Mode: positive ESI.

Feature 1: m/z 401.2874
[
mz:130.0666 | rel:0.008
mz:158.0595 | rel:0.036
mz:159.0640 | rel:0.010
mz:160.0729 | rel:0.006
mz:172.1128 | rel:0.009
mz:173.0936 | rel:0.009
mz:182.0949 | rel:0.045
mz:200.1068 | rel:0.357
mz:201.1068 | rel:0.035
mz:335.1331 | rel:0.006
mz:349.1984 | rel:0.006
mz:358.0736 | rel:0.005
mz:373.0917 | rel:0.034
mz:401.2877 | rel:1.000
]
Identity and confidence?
Ion formula probably C20H42NaO6+. This ion alone may not settle the call. RT 404 s.

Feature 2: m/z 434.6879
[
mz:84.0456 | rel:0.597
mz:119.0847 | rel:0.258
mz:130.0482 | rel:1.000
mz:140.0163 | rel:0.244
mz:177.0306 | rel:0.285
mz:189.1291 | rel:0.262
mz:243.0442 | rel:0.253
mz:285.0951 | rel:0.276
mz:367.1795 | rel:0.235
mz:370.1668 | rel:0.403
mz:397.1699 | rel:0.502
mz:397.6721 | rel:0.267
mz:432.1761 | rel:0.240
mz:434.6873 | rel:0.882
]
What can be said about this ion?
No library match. No formula scored well. By mass alone: 119.0847 C9H11+. RT 450 s.

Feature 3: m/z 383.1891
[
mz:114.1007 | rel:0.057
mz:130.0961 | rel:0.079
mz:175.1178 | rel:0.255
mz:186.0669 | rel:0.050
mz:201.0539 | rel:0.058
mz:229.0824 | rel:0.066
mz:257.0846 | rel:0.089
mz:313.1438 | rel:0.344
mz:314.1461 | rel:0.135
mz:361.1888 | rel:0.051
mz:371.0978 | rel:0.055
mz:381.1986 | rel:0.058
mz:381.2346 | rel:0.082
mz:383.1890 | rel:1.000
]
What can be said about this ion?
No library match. No formula scored well. By mass alone: 130.0961 C5H12N3O+. RT 419 s.

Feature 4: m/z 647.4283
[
mz:149.1310 | rel:0.101 | id:C11H17+
mz:167.1428 | rel:0.083 | id:C11H19O+
mz:183.0434 | rel:0.085 | id:C12H7O2+
mz:241.1792 | rel:0.077 | id:C14H25O3+
mz:337.2722 | rel:0.058 | id:C21H37O3+
mz:407.2222 | rel:0.090
mz:476.2228 | rel:0.062
mz:521.4199 | rel:1.000 | id:C32H57O5+
mz:522.4224 | rel:0.339
mz:575.2592 | rel:0.107
mz:577.2774 | rel:0.077
mz:578.2847 | rel:0.219
mz:579.2960 | rel:0.084
mz:645.4960 | rel:0.058
]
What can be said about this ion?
Ion formula probably C34H64O9P+. A better scan would help confirm this. Confidence 0.69. RT 645 s.
Ranked candidates for C34H63O9P [M+H]+: CCCCCC=CCC=CCCCCCCCC(=O)OC(COC(=O)CCCCCCCCCCO)COP(=O)(O)OCC (in silico): 0.07; CCCCCC=CCC=CCCCCCCCC(=O)OCC(COP(=O)(O)OCC)OC(=O)CCCCCCCCCCO (in silico): 0.03; none of these: 0.90

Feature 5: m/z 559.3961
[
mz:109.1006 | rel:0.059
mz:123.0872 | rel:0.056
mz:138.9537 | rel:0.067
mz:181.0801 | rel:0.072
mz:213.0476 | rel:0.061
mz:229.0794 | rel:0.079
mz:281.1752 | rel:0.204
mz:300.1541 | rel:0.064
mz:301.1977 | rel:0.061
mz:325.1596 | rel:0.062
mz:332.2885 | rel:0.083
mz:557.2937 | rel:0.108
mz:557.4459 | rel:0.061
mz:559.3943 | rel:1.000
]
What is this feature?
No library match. No formula scored well. By mass alone: 109.1006 C8H13+. RT 619 s.

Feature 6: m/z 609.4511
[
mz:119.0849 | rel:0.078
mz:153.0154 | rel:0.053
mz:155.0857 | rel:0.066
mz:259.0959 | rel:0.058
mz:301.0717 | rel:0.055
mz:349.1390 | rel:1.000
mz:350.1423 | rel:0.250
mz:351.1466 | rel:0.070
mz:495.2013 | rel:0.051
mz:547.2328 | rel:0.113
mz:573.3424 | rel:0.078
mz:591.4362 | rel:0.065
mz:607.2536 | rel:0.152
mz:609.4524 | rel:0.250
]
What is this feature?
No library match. No formula scored well. By mass alone: 155.0857 C12H11+, 119.0849 C9H11+. RT 475 s.

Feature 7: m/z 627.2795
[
mz:349.1469 | rel:0.041 | id:C16H21N4O5+
mz:405.1679 | rel:0.047
mz:413.1763 | rel:0.042 | id:C30H23NO+•
mz:435.2193 | rel:0.047 | id:C21H31N4O6+
mz:495.2379 | rel:0.070 | id:C30H31N4O3+
mz:507.2410 | rel:0.054 | id:C33H33NO4+•
mz:508.2413 | rel:0.060 | id:C28H34N3O6+
mz:536.2330 | rel:0.047 | id:C29H34N3O7+ loss of C6H5N
mz:553.2104 | rel:0.067
mz:567.2554 | rel:0.130 | id:C33H35N4O5+ loss of C2H4O2
mz:568.2741 | rel:0.057 | id:C34H38N3O5+ loss of CHNO2
mz:624.2490 | rel:0.083
mz:625.2654 | rel:0.053
mz:627.2797 | rel:1.000 | id:precursor
]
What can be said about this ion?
Ion formula probably C35H39N4O7+. Confidence 0.60. RT 387 s.
Ranked candidates for C35H38N4O7 [M+H]+: CCC1c2cc3[nH]c4c(c3C)C(=O)C(O)(C(=O)OC)c4c3nc(cc4[nH]c(cc(n2)C1C)c(C(C)=O)c4C)C(C)C3CCC(=O)O: 0.20; none of these: 0.80

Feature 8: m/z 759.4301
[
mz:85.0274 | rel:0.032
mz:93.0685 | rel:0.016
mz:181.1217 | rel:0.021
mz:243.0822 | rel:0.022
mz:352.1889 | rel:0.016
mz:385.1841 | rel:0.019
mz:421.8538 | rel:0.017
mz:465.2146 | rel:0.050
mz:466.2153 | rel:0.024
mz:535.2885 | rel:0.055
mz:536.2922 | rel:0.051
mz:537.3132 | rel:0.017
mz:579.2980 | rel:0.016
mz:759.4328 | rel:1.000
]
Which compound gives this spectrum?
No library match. No formula scored well. By mass alone: 85.0274 C4H5O2+. RT 461 s.

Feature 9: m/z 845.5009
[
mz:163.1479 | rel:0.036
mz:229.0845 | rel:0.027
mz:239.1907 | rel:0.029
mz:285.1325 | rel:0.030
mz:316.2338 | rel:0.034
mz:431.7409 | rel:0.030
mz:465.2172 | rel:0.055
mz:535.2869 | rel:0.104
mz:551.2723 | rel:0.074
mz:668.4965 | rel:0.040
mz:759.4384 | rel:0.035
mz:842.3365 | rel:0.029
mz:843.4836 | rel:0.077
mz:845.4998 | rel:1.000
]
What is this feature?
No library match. No formula scored well. By mass alone: 163.1479 C12H19+. RT 474 s.

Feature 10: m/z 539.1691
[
mz:89.0589 | rel:0.045
mz:229.0861 | rel:0.061 | id:C14H13O3+
mz:236.9450 | rel:0.098
mz:281.0794 | rel:1.000 | id:C17H13O4+
mz:282.0873 | rel:0.051
mz:283.2242 | rel:0.082
mz:299.0890 | rel:0.144
mz:376.7421 | rel:0.046
mz:480.4986 | rel:0.044
mz:498.5075 | rel:0.062
mz:521.3682 | rel:0.044
mz:524.9445 | rel:0.050
mz:536.2428 | rel:0.048
mz:537.3095 | rel:0.058
]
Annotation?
The ion is C30H28NaO8+. A better scan would help confirm this. Confidence 0.93. RT 434 s.

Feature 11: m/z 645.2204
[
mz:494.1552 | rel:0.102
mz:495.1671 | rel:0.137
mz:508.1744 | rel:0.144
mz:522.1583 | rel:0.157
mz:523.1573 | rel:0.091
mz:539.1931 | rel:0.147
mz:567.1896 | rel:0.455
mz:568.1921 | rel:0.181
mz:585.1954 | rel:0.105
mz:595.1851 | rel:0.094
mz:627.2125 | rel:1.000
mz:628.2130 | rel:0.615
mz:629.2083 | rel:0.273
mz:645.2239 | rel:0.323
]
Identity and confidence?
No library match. Candidate ion formulas, none certain: C38H33N2O8+ 0.20. Mass differences fit C2H4O2 to 585.1954. RT 425 s.

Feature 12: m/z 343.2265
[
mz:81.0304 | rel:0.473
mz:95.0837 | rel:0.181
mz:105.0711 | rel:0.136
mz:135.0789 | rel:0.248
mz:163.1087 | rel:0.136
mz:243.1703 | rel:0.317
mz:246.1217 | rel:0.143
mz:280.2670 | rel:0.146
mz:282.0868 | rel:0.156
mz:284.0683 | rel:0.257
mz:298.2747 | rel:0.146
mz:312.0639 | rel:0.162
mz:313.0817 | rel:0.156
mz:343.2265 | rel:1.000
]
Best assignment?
Ion formula probably C22H31O3+. Much of the strong signal is not assigned to this ion. RT 394 s.

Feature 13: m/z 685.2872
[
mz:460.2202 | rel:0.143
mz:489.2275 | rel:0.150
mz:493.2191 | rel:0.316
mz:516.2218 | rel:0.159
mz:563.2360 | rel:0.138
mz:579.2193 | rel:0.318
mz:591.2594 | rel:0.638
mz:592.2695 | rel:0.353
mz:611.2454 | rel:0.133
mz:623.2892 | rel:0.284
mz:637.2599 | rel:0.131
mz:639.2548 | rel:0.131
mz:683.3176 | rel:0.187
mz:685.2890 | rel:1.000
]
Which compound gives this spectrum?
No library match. No formula scored well. RT 500 s.

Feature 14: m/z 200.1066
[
mz:130.0641 | rel:0.083 | id:C9H8N+ loss of C4H6O
mz:132.0426 | rel:0.068 | id:C8H6NO+ loss of C5H8
mz:144.0801 | rel:0.034 | id:C10H10N+ loss of C3H4O
mz:146.0569 | rel:0.059
mz:157.0893 | rel:0.030
mz:158.0597 | rel:0.454 | id:C10H8NO+ loss of C3H6
mz:159.0625 | rel:0.089
mz:167.0740 | rel:0.039
mz:168.0775 | rel:0.037
mz:172.1121 | rel:0.040 | id:C12H14N+ loss of CO
mz:176.0377 | rel:0.029
mz:182.0946 | rel:0.082 | id:C13H12N+ loss of H2O
mz:183.0984 | rel:0.038
mz:200.1062 | rel:1.000 | id:precursor
]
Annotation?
C13H14NO+; most likely C13H13NO as [M+H]+. No structure assigned. A better scan would help confirm this. Confidence 0.78. RT 403 s.
Ranked candidates for C13H13NO [M+H]+: 1,2,3,4-Tetrahydro-acridin-9-ol, Oc1c2c(nc3ccccc13)CCCC2: 0.12; 3-(3'-Methyl-2'-butenylidene)-2-indolinone, CC(C)=CC=C1C(=O)Nc2ccccc21: 0.12; 2-(3-methylbut-2-enylidene)-1H-indol-3-one, CC(C)=CC=C1Nc2ccccc2C1=O: 0.03; none of these: 0.73

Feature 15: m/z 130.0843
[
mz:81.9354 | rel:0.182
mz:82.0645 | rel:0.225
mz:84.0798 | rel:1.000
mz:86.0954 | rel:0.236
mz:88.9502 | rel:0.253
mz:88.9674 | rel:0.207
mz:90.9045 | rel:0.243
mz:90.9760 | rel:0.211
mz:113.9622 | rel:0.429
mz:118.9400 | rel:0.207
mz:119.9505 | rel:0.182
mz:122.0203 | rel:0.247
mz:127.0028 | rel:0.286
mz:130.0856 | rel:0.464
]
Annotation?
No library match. No formula scored well. Mass differences fit CO2 to 86.0954, CH2O2 to 84.0798. By mass alone: 86.0954 C5H12N+, 84.0798 C5H10N+, 82.0645 C5H8N+. Commonly read as 86.0954 (leucine or isoleucine immonium), 84.0798 (lysine or pipecolate immonium), though other structures fit. RT 899 s.

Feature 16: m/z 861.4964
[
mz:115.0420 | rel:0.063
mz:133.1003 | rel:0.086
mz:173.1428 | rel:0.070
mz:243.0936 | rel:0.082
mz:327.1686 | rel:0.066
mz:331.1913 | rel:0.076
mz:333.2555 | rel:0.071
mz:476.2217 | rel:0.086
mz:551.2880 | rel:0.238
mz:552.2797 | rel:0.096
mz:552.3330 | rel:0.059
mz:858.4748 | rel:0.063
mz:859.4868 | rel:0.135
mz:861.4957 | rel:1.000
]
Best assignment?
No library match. No formula scored well. By mass alone: 133.1003 C10H13+. RT 452 s.

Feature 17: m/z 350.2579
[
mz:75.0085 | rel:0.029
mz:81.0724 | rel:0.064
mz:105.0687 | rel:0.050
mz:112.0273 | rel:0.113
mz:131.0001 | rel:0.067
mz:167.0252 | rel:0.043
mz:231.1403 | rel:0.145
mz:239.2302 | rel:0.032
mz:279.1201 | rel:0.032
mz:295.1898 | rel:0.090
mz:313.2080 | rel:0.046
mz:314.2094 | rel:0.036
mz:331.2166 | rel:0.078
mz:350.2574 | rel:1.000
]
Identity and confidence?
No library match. No formula scored well. By mass alone: 105.0687 C8H9+. RT 554 s.

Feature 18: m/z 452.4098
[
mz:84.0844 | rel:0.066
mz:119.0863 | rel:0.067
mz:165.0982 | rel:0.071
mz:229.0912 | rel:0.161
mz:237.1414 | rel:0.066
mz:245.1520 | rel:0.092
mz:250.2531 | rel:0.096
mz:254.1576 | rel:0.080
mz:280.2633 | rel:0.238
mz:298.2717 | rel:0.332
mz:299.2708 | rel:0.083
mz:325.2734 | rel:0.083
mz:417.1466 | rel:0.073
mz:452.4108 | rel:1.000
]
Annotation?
Ion formula probably C28H54NO3+. RT 534 s.

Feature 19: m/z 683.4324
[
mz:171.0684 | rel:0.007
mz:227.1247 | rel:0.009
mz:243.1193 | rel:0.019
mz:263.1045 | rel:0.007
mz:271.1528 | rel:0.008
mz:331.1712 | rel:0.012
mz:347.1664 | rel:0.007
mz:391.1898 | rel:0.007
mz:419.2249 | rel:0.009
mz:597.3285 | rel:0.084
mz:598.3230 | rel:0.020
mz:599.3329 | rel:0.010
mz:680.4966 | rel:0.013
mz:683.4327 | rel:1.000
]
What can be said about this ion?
The ion is C37H63O11+. A better scan would help confirm this. RT 480 s.

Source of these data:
Source: Citrus sinensis
MS platform: maXis 4G
Preparation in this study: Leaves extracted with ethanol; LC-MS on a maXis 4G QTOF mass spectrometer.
Extract: ethanol
Method: maXis 4G LC-MS
Material: leaf
Study: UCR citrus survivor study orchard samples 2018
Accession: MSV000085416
